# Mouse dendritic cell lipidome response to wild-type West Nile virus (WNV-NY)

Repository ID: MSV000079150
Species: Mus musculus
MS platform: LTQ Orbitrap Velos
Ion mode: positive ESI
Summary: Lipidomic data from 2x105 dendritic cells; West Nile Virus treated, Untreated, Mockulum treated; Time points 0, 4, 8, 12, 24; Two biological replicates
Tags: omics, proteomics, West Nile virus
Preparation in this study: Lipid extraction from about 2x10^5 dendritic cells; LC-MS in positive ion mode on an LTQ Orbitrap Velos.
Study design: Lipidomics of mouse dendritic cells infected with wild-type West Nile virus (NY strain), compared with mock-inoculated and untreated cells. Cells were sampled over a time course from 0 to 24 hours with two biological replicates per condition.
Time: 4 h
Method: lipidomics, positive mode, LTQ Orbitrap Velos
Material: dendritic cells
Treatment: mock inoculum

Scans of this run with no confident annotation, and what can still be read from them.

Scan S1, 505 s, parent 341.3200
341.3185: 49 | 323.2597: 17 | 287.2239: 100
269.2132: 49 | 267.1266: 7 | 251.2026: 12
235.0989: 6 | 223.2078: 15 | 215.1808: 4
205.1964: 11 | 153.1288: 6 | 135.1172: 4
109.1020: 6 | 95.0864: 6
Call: Low-mass fragments fit 109.1020 C8H13+, 95.0864 C7H11+. No confident formula. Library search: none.

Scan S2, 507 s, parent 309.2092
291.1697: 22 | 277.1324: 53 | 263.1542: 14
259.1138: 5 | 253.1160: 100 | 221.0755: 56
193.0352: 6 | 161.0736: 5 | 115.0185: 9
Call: Composition C18H29O4+; not identified further. This scan alone may not settle the call. Much of the strong signal is not assigned to this ion.

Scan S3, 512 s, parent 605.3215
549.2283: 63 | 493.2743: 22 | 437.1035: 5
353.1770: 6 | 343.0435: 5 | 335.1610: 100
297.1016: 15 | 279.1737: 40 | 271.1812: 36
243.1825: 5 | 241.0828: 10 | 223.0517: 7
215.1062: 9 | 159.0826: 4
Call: Composition C33H51O6P2+; not identified further. This scan alone may not settle the call.

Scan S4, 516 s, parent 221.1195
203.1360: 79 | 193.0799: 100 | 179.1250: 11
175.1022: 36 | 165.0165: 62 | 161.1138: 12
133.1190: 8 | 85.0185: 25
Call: Composition C13H17O3+; not identified further. This scan alone may not settle the call. Much of the strong signal is not assigned to this ion.

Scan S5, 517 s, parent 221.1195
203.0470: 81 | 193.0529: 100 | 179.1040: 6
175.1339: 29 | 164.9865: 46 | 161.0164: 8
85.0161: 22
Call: Composition C13H17O3+; not identified further. This scan alone may not settle the call. Much of the strong signal is not assigned to this ion.

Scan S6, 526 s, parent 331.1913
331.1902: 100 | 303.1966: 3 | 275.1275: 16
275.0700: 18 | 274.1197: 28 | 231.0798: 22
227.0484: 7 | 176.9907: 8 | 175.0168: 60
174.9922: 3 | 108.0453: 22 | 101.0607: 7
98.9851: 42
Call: Tentative composition C18H28NaO4+.

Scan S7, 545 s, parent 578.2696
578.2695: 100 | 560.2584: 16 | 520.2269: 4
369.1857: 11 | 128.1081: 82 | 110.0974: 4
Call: Losses from the precursor: H2O to 560.2584. Tentative formulas, best first: C35H36N3O5+ (97% of fragment height). The first would be C35H35N3O5 as [M+H]+. Assuming C35H36N3O5+: peaks explained: 560.2584 C35H34N3O4+, 520.2269 C32H30N3O4+, 128.1081 C7H14NO+, 110.0974 C7H12N+. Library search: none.

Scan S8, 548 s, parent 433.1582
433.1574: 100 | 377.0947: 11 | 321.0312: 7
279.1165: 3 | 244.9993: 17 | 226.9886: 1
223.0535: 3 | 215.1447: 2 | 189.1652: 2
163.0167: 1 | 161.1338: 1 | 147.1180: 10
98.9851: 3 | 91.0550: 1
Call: Losses from the precursor: C4H8 to 377.0947. Low-mass fragments fit 161.1338 C12H17+, 147.1180 C11H15+. No confident formula. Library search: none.

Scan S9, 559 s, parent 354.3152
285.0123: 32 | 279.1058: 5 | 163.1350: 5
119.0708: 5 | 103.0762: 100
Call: Low-mass fragments fit 119.0708 C5H11O3+, 103.0762 C5H11O2+. No confident formula. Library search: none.

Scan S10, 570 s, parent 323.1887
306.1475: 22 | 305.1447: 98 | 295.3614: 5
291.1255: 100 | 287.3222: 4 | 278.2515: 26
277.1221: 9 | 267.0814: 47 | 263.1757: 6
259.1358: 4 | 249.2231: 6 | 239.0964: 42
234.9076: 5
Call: Tentative composition C18H27O5+. This scan alone may not settle the call. Much of the strong signal is not assigned to this ion.

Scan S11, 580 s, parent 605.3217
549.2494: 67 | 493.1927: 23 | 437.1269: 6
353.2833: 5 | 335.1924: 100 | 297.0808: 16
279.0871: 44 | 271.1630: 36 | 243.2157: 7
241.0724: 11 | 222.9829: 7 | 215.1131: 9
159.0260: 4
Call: [M+H]+ of C33H50O6P2, probably Bis (2,4-di-tert-butylphenyl) pentaerythritol diphosphite, CC(C)(C)c1ccc(OP2OCC3(CO2)COP(Oc2ccc(C(C)(C)C)cc2C(C)(C)C)OC3)c(C(C)(C)C)c1. Class: Benzene and substituted derivatives. This scan alone may not settle the call. Estimated probability 0.73.
Peak formulas, by exact mass: 335.1924 = C16H33O3P2+ | 493.1927 = C25H35O6P2+ (loss of C8H16)
Ranked candidates for C33H50O6P2 [M+H]+: 0.73 Bis (2,4-di-tert-butylphenyl) pentaerythritol diphosphite, CC(C)(C)c1ccc(OP2OCC3(CO2)COP(Oc2ccc(C(C)(C)C)cc2C(C)(C)C)OC3)c(C(C)(C)C)c1 | 0.27 something else

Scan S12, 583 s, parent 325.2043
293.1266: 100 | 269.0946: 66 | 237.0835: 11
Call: Tentative composition C18H29O5+. This scan alone may not settle the call. Much of the strong signal is not assigned to this ion.

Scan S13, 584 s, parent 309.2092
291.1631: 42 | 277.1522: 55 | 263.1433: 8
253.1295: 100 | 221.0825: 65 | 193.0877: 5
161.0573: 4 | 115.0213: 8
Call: Composition C18H29O4+; not identified further. This scan alone may not settle the call. Much of the strong signal is not assigned to this ion.

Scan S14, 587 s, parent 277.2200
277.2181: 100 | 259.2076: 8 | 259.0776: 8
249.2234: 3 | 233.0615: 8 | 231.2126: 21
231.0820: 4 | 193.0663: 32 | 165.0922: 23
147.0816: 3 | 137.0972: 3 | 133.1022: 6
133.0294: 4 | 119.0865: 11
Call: Tentative composition C18H29O2+. Estimated probability 0.80.
Peak formulas, by exact mass: 119.0865 = C9H11+ (loss of C9H18O2) | 133.1022 = C10H13+ (loss of C8H16O2) | 137.0972 = C9H13O+ (loss of C9H16O) | 147.0816 = C10H11O+ (loss of C8H18O) | 165.0922 = C10H13O2+ (loss of C8H16) | 231.2126 = C17H27+ (loss of CH2O2) | 249.2234 = C17H29O+ (loss of CO) | 259.2076 = C18H27O+ (loss of H2O) | 277.2181 = C18H29O2+ precursor

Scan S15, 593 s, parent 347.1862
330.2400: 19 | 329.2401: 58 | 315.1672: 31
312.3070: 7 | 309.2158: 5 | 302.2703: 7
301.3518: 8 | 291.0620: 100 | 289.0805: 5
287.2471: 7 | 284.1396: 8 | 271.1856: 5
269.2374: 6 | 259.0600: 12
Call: Tentative composition C18H28NaO5+. This ion alone may not settle the call.

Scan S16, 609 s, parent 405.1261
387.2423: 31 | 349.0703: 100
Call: Tentative composition C18H21N4O5S+.

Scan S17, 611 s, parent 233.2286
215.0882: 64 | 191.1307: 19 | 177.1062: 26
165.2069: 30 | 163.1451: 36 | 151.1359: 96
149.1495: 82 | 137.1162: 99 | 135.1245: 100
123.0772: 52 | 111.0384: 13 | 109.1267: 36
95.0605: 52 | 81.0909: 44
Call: Composition C17H29+; not identified further. This scan alone may not settle the call. Much of the strong signal is not assigned to this ion.

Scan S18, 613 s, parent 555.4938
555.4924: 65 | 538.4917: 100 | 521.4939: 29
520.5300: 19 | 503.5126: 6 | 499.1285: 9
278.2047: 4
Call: Tentative formulas, best first: C36H63N2O2+ (40% of fragment height). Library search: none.

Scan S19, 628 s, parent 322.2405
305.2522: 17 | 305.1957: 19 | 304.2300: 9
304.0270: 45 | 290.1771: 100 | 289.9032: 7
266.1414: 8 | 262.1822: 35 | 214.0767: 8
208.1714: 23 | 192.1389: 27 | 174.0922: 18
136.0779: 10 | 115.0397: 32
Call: Tentative composition C19H32NO3+. This scan alone may not settle the call.

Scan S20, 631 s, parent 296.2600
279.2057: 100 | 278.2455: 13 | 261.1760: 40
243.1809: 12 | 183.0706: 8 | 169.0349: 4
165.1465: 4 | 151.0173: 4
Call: Composition C18H34NO2+; not identified further. This scan alone may not settle the call. Much of the strong signal is not assigned to this ion.

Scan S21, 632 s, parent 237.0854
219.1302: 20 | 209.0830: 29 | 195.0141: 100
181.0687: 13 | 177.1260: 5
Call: Reads as calcium adduct ion (CaC8H21O3S+). This scan alone may not settle the call. Estimated probability 0.91.

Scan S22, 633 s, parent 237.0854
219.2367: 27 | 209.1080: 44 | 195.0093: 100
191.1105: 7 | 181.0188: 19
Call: Reads as calcium adduct ion (CaC8H21O3S+). This scan alone may not settle the call. Estimated probability 0.91.

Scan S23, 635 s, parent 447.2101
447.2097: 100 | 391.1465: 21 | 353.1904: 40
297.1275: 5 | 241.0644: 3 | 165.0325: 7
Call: Losses from the precursor: C4H8 to 391.1465. Tentative formulas, best first: C21H37O6P2+ (100% of fragment height). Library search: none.

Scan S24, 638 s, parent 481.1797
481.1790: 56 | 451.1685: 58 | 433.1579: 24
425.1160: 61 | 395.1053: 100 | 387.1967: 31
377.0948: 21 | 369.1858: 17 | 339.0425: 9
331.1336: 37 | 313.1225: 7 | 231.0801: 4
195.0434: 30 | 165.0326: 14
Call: Losses from the precursor: CH2O to 451.1685, C4H8 to 425.1160. Tentative formulas, best first: C20H35O9P2+ (100% of fragment height). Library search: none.

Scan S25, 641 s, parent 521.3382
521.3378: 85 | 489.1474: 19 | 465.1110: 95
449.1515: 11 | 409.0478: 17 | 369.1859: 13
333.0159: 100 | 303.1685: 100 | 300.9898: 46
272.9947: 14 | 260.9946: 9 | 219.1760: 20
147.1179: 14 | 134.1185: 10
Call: Low-mass fragments fit 147.1179 C11H15+, 134.1185 C6H16NO2+. No confident formula. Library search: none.

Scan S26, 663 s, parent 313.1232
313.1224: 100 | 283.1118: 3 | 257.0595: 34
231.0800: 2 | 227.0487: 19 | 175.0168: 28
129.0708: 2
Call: Losses from the precursor: C4H8 to 257.0595. Tentative formulas, best first: C15H22O5P+ (97% of fragment height); C16H22ClO4+ (97% of fragment height). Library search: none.

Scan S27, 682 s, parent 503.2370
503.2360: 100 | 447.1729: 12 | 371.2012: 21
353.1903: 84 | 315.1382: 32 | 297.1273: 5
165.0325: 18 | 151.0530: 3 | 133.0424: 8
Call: Losses from the precursor: C4H8 to 447.1729. Tentative formulas, best first: C24H41O7P2+ (100% of fragment height). The first would be C24H40O7P2 as [M+H]+. Assuming C24H41O7P2+: fragments: 447.1729 C20H33O7P2+, 353.1903 C19H30O4P+, 297.1273 C15H22O4P+, 165.0325 C5H10O4P+, 151.0530 C5H12O3P+. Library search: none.

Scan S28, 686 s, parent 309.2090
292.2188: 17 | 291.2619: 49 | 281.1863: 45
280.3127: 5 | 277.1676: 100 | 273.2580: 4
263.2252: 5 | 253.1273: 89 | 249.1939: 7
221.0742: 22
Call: Tentative composition C18H29O4+. This scan alone may not settle the call. Much of the strong signal is not assigned to this ion.

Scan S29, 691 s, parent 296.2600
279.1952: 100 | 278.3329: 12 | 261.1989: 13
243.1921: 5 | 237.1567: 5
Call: Composition C18H34NO2+; not identified further. This scan alone may not settle the call. Much of the strong signal is not assigned to this ion.
